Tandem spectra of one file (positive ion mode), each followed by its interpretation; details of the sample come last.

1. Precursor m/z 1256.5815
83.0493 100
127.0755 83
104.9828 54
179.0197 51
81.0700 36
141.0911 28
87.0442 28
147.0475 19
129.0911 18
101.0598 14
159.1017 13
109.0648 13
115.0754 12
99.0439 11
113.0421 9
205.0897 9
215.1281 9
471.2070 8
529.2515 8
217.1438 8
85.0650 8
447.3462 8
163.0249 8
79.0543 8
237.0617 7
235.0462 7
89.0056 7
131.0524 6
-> By mass alone: 159.1017 C8H15O3+, 141.0911 C8H13O2+, 129.0911 C7H13O2+, 127.0755 C7H11O2+, 115.0754 C6H11O2+, 109.0648 C7H9O+, 101.0598 C5H9O2+, 99.0439 C5H7O2+, 87.0442 C4H7O2+, 85.0650 C5H9O+, 83.0493 C5H7O+, 81.0700 C6H9+, 79.0543 C6H7+. RT = 9.0 min

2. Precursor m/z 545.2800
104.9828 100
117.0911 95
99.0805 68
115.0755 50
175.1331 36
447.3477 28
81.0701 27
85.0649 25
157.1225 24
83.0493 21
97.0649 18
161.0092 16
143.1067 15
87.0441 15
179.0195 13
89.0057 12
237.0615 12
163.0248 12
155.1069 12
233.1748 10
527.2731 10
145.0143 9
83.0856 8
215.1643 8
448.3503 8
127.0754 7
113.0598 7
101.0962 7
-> By mass alone: 157.1225 C9H17O2+, 155.1069 C9H15O2+, 143.1067 C8H15O2+, 127.0754 C7H11O2+, 117.0911 C6H13O2+, 115.0755 C6H11O2+, 113.0598 C6H9O2+, 101.0962 C6H13O+, 99.0805 C6H11O+, 97.0649 C6H9O+, 87.0441 C4H7O2+, 85.0649 C5H9O+, 83.0856 C6H11+, 83.0493 C5H7O+, 81.0701 C6H9+. RT = 9.0 min

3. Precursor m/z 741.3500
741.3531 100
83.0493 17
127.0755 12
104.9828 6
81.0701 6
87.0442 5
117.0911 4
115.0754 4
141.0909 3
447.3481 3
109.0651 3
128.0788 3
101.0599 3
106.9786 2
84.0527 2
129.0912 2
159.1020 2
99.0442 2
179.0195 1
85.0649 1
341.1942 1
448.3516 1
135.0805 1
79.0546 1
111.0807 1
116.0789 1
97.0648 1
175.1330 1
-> By mass alone: 159.1020 C8H15O3+, 141.0909 C8H13O2+, 135.0805 C9H11O+, 129.0912 C7H13O2+, 127.0755 C7H11O2+, 117.0911 C6H13O2+, 115.0754 C6H11O2+, 111.0807 C7H11O+, 109.0651 C7H9O+, 101.0599 C5H9O2+, 99.0442 C5H7O2+, 97.0648 C6H9O+, 87.0442 C4H7O2+, 85.0649 C5H9O+, 83.0493 C5H7O+, 81.0701 C6H9+, 79.0546 C6H7+. RT = 8.9 min

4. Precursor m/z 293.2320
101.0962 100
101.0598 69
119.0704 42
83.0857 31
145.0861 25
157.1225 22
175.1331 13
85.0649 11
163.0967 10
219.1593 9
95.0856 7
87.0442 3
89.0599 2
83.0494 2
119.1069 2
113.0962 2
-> By mass alone: 163.0967 C7H15O4+, 119.0704 C5H11O3+, 101.0962 C6H13O+, 85.0649 C5H9O+, 83.0857 C6H11+. RT = 8.9 min

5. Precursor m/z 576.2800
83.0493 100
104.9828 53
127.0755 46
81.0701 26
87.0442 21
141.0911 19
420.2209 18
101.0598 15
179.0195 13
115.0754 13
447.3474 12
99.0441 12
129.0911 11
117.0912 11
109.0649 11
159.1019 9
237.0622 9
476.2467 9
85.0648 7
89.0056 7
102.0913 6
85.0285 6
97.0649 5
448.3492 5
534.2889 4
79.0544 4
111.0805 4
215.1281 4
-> By mass alone: 159.1019 C8H15O3+, 141.0911 C8H13O2+, 129.0911 C7H13O2+, 127.0755 C7H11O2+, 117.0912 C6H13O2+, 115.0754 C6H11O2+, 109.0649 C7H9O+, 102.0913 C5H12NO+, 101.0598 C5H9O2+, 99.0441 C5H7O2+, 87.0442 C4H7O2+, 85.0648 C5H9O+, 85.0285 C4H5O2+, 83.0493 C5H7O+, 81.0701 C6H9+. RT = 8.9 min

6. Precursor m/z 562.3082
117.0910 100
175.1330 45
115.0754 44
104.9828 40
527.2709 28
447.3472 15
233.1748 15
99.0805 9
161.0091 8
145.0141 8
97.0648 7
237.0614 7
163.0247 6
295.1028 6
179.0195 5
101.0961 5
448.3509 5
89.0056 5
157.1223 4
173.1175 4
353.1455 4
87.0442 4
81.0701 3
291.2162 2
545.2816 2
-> By mass alone: 117.0910 C6H13O2+, 115.0754 C6H11O2+, 101.0961 C6H13O+, 99.0805 C6H11O+, 97.0648 C6H9O+. RT = 9.2 min

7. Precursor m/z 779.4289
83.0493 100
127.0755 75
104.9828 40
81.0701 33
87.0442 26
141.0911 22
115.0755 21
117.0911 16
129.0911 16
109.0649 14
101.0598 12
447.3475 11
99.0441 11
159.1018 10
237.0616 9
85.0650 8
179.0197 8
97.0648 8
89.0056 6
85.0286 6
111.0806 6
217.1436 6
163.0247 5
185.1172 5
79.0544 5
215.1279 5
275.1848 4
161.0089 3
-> By mass alone: 159.1018 C8H15O3+, 141.0911 C8H13O2+, 129.0911 C7H13O2+, 127.0755 C7H11O2+, 117.0911 C6H13O2+, 115.0755 C6H11O2+, 111.0806 C7H11O+, 109.0649 C7H9O+, 101.0598 C5H9O2+, 99.0441 C5H7O2+, 97.0648 C6H9O+, 87.0442 C4H7O2+, 85.0650 C5H9O+, 85.0286 C4H5O2+, 83.0493 C5H7O+, 81.0701 C6H9+. RT = 9.0 min

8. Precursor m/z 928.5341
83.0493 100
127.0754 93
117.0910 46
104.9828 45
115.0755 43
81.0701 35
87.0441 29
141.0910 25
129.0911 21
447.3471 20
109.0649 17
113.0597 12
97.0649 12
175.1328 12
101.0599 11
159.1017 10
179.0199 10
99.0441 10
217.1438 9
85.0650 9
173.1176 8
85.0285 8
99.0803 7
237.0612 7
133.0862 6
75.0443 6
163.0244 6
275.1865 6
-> By mass alone: 173.1176 C9H17O3+, 159.1017 C8H15O3+, 141.0910 C8H13O2+, 133.0862 C6H13O3+, 129.0911 C7H13O2+, 127.0754 C7H11O2+, 117.0910 C6H13O2+, 115.0755 C6H11O2+, 113.0597 C6H9O2+, 109.0649 C7H9O+, 101.0599 C5H9O2+, 99.0803 C6H11O+, 99.0441 C5H7O2+, 97.0649 C6H9O+, 87.0441 C4H7O2+, 85.0650 C5H9O+, 85.0285 C4H5O2+, 83.0493 C5H7O+, 81.0701 C6H9+, 75.0443 C3H7O2+. RT = 9.1 min

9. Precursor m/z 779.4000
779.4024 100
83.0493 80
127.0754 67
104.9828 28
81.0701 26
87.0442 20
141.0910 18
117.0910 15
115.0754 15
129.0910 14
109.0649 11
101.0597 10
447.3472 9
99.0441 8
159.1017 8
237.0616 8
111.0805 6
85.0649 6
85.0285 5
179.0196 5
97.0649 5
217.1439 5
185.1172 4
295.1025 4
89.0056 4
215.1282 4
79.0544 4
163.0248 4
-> By mass alone: 159.1017 C8H15O3+, 141.0910 C8H13O2+, 129.0910 C7H13O2+, 127.0754 C7H11O2+, 117.0910 C6H13O2+, 115.0754 C6H11O2+, 111.0805 C7H11O+, 109.0649 C7H9O+, 101.0597 C5H9O2+, 99.0441 C5H7O2+, 97.0649 C6H9O+, 87.0442 C4H7O2+, 85.0649 C5H9O+, 85.0285 C4H5O2+, 83.0493 C5H7O+, 81.0701 C6H9+. RT = 9.2 min

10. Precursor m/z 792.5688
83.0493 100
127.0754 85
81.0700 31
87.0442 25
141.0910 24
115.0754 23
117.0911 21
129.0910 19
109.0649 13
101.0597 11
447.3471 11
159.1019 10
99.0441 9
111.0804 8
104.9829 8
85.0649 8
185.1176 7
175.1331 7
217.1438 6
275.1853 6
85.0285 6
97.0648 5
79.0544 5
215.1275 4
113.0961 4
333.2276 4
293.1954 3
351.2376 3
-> By mass alone: 159.1019 C8H15O3+, 141.0910 C8H13O2+, 129.0910 C7H13O2+, 127.0754 C7H11O2+, 117.0911 C6H13O2+, 115.0754 C6H11O2+, 111.0804 C7H11O+, 109.0649 C7H9O+, 101.0597 C5H9O2+, 99.0441 C5H7O2+, 97.0648 C6H9O+, 87.0442 C4H7O2+, 85.0649 C5H9O+, 85.0285 C4H5O2+, 83.0493 C5H7O+, 81.0700 C6H9+. RT = 9.0 min

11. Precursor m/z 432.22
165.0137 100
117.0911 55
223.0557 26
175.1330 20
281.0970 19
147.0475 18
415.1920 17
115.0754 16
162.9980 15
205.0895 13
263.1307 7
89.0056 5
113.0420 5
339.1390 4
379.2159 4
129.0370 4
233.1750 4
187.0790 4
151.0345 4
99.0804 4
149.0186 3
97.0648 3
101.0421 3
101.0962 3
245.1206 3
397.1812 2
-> By mass alone: 117.0911 C6H13O2+, 115.0754 C6H11O2+. RT = 9.1 min

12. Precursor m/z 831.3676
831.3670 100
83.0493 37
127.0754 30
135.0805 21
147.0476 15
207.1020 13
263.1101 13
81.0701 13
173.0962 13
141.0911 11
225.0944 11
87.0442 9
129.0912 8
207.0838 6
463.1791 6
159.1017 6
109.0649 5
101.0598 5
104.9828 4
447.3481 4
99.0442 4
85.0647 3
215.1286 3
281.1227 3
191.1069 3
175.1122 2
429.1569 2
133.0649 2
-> By mass alone: 159.1017 C8H15O3+, 141.0911 C8H13O2+, 135.0805 C9H11O+, 129.0912 C7H13O2+, 127.0754 C7H11O2+, 109.0649 C7H9O+, 101.0598 C5H9O2+, 99.0442 C5H7O2+, 87.0442 C4H7O2+, 85.0647 C5H9O+, 83.0493 C5H7O+, 81.0701 C6H9+. RT = 8.9 min

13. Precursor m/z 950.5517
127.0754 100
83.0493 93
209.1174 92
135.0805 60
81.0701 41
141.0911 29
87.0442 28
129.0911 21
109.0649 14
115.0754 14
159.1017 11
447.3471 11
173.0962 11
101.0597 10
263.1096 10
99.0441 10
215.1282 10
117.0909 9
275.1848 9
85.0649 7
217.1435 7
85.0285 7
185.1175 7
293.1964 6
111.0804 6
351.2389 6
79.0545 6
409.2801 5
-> By mass alone: 159.1017 C8H15O3+, 141.0911 C8H13O2+, 135.0805 C9H11O+, 129.0911 C7H13O2+, 127.0754 C7H11O2+, 117.0909 C6H13O2+, 115.0754 C6H11O2+, 111.0804 C7H11O+, 109.0649 C7H9O+, 101.0597 C5H9O2+, 99.0441 C5H7O2+, 87.0442 C4H7O2+, 85.0649 C5H9O+, 85.0285 C4H5O2+, 83.0493 C5H7O+, 81.0701 C6H9+, 79.0545 C6H7+. RT = 9.0 min

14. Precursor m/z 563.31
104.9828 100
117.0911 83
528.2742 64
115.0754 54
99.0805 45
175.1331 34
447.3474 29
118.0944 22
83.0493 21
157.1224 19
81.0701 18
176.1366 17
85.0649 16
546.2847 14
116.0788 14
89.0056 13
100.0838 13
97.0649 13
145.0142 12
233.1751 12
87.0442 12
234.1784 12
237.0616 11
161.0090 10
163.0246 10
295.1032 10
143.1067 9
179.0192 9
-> By mass alone: 157.1224 C9H17O2+, 143.1067 C8H15O2+, 117.0911 C6H13O2+, 115.0754 C6H11O2+, 99.0805 C6H11O+, 97.0649 C6H9O+, 87.0442 C4H7O2+, 85.0649 C5H9O+, 83.0493 C5H7O+, 81.0701 C6H9+. RT = 8.9 min

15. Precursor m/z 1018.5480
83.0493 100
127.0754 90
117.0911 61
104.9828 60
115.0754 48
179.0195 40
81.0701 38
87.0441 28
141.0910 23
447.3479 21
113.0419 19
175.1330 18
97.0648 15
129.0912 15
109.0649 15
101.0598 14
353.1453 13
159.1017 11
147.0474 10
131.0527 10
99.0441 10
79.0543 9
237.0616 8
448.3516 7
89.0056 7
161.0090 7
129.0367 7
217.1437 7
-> By mass alone: 159.1017 C8H15O3+, 141.0910 C8H13O2+, 129.0912 C7H13O2+, 127.0754 C7H11O2+, 117.0911 C6H13O2+, 115.0754 C6H11O2+, 109.0649 C7H9O+, 101.0598 C5H9O2+, 99.0441 C5H7O2+, 97.0648 C6H9O+, 87.0441 C4H7O2+, 83.0493 C5H7O+, 81.0701 C6H9+, 79.0543 C6H7+. RT = 9.2 min

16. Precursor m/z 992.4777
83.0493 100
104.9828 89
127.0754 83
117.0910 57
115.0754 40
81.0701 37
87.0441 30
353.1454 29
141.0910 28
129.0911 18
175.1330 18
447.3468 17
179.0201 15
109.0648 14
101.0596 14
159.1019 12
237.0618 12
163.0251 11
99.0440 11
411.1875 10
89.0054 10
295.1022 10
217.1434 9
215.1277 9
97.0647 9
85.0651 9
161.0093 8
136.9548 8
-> By mass alone: 159.1019 C8H15O3+, 141.0910 C8H13O2+, 129.0911 C7H13O2+, 127.0754 C7H11O2+, 117.0910 C6H13O2+, 115.0754 C6H11O2+, 109.0648 C7H9O+, 101.0596 C5H9O2+, 99.0440 C5H7O2+, 97.0647 C6H9O+, 87.0441 C4H7O2+, 85.0651 C5H9O+, 83.0493 C5H7O+, 81.0701 C6H9+. RT = 9.1 min

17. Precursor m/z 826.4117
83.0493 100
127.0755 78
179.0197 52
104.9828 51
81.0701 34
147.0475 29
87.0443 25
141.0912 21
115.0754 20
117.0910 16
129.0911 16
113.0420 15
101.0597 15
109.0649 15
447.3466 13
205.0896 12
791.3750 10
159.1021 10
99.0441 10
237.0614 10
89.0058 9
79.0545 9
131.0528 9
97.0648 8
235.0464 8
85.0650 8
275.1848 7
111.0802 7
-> By mass alone: 159.1021 C8H15O3+, 141.0912 C8H13O2+, 129.0911 C7H13O2+, 127.0755 C7H11O2+, 117.0910 C6H13O2+, 115.0754 C6H11O2+, 111.0802 C7H11O+, 109.0649 C7H9O+, 101.0597 C5H9O2+, 99.0441 C5H7O2+, 97.0648 C6H9O+, 87.0443 C4H7O2+, 85.0650 C5H9O+, 83.0493 C5H7O+, 81.0701 C6H9+, 79.0545 C6H7+. RT = 9.1 min

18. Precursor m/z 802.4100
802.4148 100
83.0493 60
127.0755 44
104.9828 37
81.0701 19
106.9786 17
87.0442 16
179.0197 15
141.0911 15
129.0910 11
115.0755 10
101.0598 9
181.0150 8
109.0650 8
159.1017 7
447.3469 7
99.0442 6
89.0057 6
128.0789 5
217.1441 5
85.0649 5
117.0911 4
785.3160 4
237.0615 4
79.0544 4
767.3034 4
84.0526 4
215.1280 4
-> By mass alone: 159.1017 C8H15O3+, 141.0911 C8H13O2+, 129.0910 C7H13O2+, 127.0755 C7H11O2+, 117.0911 C6H13O2+, 115.0755 C6H11O2+, 109.0650 C7H9O+, 101.0598 C5H9O2+, 99.0442 C5H7O2+, 87.0442 C4H7O2+, 85.0649 C5H9O+, 83.0493 C5H7O+, 81.0701 C6H9+, 79.0544 C6H7+. RT = 9.0 min

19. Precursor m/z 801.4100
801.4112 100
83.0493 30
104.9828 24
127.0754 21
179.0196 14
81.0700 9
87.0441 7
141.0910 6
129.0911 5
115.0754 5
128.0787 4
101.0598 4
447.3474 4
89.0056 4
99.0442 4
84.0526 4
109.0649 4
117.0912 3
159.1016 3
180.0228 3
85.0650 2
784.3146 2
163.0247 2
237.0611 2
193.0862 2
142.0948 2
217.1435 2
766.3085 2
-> By mass alone: 159.1016 C8H15O3+, 141.0910 C8H13O2+, 129.0911 C7H13O2+, 127.0754 C7H11O2+, 117.0912 C6H13O2+, 115.0754 C6H11O2+, 109.0649 C7H9O+, 101.0598 C5H9O2+, 99.0442 C5H7O2+, 87.0441 C4H7O2+, 85.0650 C5H9O+, 83.0493 C5H7O+, 81.0700 C6H9+. RT = 8.9 min

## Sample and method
Source given for the study: environmental samples
Mass spectrometer: Q Exactive
Preparation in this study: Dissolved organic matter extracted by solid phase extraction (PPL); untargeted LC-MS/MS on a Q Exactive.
Extract: solid phase extraction PPL
Material: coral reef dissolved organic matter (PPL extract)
Setting: coral reef incubation experiment
Study: Coral reef DOM - REACTOME Hawaii 2017
